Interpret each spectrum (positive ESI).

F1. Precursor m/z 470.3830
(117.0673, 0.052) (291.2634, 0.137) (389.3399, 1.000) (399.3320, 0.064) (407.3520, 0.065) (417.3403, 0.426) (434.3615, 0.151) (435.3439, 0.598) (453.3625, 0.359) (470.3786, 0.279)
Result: Ion formula probably C27H52NO5+. A better scan would help confirm this. Eluted at 1.2 min.

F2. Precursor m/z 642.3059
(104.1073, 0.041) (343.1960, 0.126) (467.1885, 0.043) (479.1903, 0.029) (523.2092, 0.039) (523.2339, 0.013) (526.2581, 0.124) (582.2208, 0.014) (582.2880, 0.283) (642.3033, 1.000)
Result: Mass differences fit C2H4O2 to 582.2880. Low-mass fragments fit 104.1073 C5H14NO+. Eluted at 1.4 min.

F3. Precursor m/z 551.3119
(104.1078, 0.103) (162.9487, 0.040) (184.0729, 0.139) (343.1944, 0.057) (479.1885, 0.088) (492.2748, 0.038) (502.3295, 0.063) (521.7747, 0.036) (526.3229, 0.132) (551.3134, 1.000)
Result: Low-mass fragments fit 104.1078 C5H14NO+. Possible markers: 104.1078 (choline). Eluted at 1.3 min.

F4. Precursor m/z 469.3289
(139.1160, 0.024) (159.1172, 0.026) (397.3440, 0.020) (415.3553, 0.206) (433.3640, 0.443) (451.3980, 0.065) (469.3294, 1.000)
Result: Ion formula probably C28H46NaO4+. Another ion of the same compound would help confirm this. Eluted at 1.9 min.

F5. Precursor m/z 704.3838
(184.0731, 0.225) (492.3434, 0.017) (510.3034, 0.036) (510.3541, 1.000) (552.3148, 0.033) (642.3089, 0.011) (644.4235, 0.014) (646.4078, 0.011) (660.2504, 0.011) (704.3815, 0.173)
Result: Ranked ion formulas (unconfirmed): C34H58NO14+, score 0.29. Eluted at 1.9 min.

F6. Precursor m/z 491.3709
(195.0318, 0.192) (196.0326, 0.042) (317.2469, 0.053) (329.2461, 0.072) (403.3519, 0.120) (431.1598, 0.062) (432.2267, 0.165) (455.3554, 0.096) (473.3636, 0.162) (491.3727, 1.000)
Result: Ion formula probably C30H51O5+. A better scan would help confirm this. Eluted at 1.1 min.

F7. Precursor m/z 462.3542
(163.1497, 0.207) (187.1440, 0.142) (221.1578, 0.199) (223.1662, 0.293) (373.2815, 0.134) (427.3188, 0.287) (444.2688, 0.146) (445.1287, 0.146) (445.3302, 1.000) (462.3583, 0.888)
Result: Ion formula probably C28H48NO4+. A better scan would help confirm this. Eluted at 1.3 min.

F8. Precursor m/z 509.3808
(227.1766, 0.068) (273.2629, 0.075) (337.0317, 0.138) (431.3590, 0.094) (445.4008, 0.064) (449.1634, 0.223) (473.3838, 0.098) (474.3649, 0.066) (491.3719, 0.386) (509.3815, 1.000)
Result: Ion formula probably C30H53O6+. A better scan would help confirm this. Eluted at 1.1 min.

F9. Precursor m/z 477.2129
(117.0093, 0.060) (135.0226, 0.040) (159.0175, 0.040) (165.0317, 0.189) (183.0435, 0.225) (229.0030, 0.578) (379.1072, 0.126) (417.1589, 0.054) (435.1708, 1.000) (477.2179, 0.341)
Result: Ion formula probably C22H39O7P2+. Confidence 0.74. Eluted at 1.7 min.
Peak assignments: 165.0317: C5H10O4P+; 183.0435: C12H7O2+; 229.0030: C5H11O6P2+; 379.1072: C15H25O7P2+; 417.1589: C19H31O6P2+; 435.1708: C19H33O7P2+; 477.2179: precursor

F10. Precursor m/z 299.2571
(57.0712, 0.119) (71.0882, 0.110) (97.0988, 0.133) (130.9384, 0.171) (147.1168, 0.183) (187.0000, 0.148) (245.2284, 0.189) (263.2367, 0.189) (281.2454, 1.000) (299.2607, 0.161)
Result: Ion formula C18H35O3+; adduct and structure open. A better scan would help confirm this. Eluted at 1.0 min.

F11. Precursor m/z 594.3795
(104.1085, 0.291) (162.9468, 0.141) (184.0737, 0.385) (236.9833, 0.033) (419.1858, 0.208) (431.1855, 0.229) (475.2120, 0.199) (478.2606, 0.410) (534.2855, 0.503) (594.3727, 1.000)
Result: Ion formula C29H57NO9P+; adduct and structure open. Eluted at 1.7 min.

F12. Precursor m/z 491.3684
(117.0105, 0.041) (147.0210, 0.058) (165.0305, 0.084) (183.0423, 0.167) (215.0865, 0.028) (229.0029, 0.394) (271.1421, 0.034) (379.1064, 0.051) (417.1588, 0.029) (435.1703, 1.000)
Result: Ion formula probably C28H52NaO5+. Another ion of the same compound would help confirm this. Some main peaks are unassigned, so the spectrum may be mixed. Eluted at 2.0 min.

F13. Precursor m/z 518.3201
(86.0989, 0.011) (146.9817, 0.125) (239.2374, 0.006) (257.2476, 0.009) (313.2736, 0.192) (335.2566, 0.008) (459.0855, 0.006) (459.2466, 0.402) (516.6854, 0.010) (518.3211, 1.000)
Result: Tentatively the lipid LPC 16:0 (C24H50NO7P, [M+Na]+). Confidence 0.64. Eluted at 1.5 min.
Peak assignments: 146.9817: C2H5NaO4P+; 313.2736: C19H37O3+; 459.2466: C21H41NaO7P+; 518.3211: precursor

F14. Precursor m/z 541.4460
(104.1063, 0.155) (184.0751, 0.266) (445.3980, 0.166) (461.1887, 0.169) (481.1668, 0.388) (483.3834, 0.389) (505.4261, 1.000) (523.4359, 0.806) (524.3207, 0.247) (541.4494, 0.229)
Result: Ion formula probably C32H61O6+. Eluted at 2.0 min.

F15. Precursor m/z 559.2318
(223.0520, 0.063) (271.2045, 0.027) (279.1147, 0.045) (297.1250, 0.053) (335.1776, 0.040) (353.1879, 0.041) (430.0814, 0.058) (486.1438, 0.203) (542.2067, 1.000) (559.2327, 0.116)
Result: Mass differences fit NH3 to 542.2067. Eluted at 1.5 min.

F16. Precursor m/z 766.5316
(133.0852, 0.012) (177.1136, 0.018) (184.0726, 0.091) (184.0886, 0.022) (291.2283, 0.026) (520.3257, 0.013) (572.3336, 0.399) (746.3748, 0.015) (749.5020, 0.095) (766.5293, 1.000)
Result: Ion formula probably C39H76NO13+. Eluted at 1.3 min.

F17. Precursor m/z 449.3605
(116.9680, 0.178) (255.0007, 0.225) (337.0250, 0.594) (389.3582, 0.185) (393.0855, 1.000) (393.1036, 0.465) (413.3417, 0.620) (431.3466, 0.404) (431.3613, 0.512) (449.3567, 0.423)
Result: Ion formula probably C28H49O4+. Eluted at 1.0 min.

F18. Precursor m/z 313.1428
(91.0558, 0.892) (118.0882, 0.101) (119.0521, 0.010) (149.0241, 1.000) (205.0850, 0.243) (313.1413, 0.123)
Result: Tentatively Benzyl butyl phthalate, CCCCOC(=O)c1ccccc1C(=O)OCc1ccccc1 or a related isomer (C19H20O4, [M+H]+). Class: Benzene and substituted derivatives. Confidence 0.50. Eluted at 1.1 min.
Peak assignments: 149.0241: C8H5O3+; 205.0850: C12H13O3+; 313.1413: precursor
Structure candidates for C19H20O4 [M+H]+, most likely first: Benzyl butyl phthalate, CCCCOC(=O)c1ccccc1C(=O)OCc1ccccc1, p=50%; something else, p=50%

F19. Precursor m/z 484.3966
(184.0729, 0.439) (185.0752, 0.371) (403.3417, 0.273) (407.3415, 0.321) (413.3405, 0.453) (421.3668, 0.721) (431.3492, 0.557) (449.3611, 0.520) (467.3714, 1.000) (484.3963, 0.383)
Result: Mass differences fit NH3 to 467.3714, H2O + NH3 to 449.3611. Eluted at 1.3 min.

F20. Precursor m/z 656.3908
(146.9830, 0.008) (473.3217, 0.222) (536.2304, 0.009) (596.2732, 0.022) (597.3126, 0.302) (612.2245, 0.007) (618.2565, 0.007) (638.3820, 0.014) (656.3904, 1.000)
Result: Ion formula probably C32H60NNaO9P+. Another ion of the same compound would help confirm this. Eluted at 1.9 min.

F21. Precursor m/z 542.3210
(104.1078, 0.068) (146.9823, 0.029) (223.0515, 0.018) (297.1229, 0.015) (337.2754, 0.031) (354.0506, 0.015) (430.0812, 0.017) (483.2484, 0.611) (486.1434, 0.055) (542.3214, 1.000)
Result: Ion C26H50NNaO7P+, likely [M+Na]+ of C26H50NO7P; structure open. Class: Glycerophospholipids. Confidence 0.96. Eluted at 1.4 min.
Peak assignments: 104.1078: C5H14NO+; 146.9823: C2H5NaO4P+; 337.2754: C21H37O3+; 483.2484: C23H41NaO7P+; 542.3214: precursor

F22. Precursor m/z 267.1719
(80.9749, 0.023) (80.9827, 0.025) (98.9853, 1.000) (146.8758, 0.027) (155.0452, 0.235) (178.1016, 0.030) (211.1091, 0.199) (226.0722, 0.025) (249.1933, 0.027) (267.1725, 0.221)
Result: Mass differences fit C4H8 to 211.1091. Low-mass fragments fit 155.0452 C6H7N2O3+. Eluted at 1.2 min.

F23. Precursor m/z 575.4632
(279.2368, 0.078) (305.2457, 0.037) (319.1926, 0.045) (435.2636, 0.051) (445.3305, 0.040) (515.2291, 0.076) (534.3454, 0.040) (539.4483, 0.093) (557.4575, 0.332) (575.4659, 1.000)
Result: Ion formula probably C36H63O5+. A better scan would help confirm this. Confidence 0.84. Eluted at 1.9 min.
Peak assignments: 445.3305: C28H45O4+; 539.4483: C36H59O3+; 557.4575: C36H61O4+; 575.4659: precursor

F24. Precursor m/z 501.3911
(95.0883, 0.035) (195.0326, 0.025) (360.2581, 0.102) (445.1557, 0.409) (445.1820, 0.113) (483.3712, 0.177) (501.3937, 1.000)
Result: Ion formula probably C32H53O4+. A better scan would help confirm this. Eluted at 1.1 min.

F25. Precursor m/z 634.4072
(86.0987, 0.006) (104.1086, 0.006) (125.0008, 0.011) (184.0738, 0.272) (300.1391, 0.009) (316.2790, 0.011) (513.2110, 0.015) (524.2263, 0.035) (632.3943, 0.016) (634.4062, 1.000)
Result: Tentatively the lipid PC 24:2;O (C32H60NO9P, [M+H]+). Confidence 0.85. Eluted at 1.9 min.
Peak assignments: 125.0008: C2H6O4P+; 184.0738: C5H15NO4P+; 634.4062: precursor

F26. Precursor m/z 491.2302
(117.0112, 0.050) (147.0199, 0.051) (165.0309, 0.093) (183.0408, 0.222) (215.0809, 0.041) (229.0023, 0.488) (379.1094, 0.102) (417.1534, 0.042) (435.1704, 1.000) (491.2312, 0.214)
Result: Ion formula probably C23H41O7P2+. Class: Benzene and substituted derivatives. Confidence 0.59. Eluted at 1.8 min.
Peak assignments: 147.0199: C5H8O3P+; 165.0309: C5H10O4P+; 229.0023: C5H11O6P2+; 435.1704: C19H33O7P2+; 491.2312: precursor

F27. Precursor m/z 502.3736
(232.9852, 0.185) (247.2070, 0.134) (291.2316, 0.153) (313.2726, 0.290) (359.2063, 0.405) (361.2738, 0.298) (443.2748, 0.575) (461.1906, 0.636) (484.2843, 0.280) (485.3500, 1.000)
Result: Tentatively CCCCCCCCCc1ccc(OCCOCCOCCOCCOCCOCCO)cc1 (C27H48O7, [M+NH4]+). Eluted at 1.5 min.

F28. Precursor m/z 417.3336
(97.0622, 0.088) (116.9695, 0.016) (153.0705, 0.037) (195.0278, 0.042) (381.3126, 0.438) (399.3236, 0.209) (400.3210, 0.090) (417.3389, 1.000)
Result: Ion formula C27H45O3+; adduct and structure open. A better scan would help confirm this. Eluted at 1.3 min.

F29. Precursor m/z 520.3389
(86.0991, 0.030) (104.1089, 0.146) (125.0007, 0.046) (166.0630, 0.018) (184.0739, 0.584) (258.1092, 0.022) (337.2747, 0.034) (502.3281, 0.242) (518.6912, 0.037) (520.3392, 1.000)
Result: Tentatively the lipid LPC 18:2 (C26H50NO7P, [M+H]+). Confidence 0.58. Eluted at 1.3 min.
Peak assignments: 125.0007: C2H6O4P+; 184.0739: C5H15NO4P+; 337.2747: C21H37O3+; 502.3281: C26H49NO6P+; 520.3392: precursor

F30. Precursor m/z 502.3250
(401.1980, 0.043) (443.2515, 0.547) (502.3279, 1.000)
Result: Probably LPC O-16:1, C24H50NO6P, as [M+Na]+. A better scan would help confirm this. Confidence 0.77. Eluted at 2.0 min.
Peak assignments: 443.2515: C21H41NaO6P+; 502.3279: precursor

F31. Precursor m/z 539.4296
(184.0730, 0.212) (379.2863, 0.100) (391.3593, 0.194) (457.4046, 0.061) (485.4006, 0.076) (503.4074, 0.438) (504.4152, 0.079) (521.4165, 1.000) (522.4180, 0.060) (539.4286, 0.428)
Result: Ion formula probably C32H59O6+. Eluted at 1.6 min.

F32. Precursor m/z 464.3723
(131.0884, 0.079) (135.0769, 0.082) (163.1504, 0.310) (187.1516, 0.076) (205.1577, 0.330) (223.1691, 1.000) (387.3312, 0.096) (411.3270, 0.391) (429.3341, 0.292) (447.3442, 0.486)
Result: Ion formula C28H50NO4+; adduct and structure open. A better scan would help confirm this. Confidence 0.94. Eluted at 1.8 min.
Peak assignments: 205.1577: C14H21O+; 223.1691: C14H23O2+; 411.3270: C28H43O2+

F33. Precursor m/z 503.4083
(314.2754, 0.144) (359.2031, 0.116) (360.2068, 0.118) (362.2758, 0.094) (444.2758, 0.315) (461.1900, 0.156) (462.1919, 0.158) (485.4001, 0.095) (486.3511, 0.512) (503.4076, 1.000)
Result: Mass differences fit H2O to 485.4001. Eluted at 1.5 min.

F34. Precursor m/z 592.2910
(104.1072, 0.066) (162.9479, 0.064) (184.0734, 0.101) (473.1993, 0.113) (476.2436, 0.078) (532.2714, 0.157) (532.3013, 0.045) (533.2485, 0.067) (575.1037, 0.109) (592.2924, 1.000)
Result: Mass differences fit C2H4O2 to 532.2714. Low-mass fragments fit 104.1072 C5H14NO+. Possible markers: 104.1072 (choline). Eluted at 1.2 min.

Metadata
Study organism: Homo sapiens/Rattus norvegicus
Sample metadata: method: QTOF positive mode
Title: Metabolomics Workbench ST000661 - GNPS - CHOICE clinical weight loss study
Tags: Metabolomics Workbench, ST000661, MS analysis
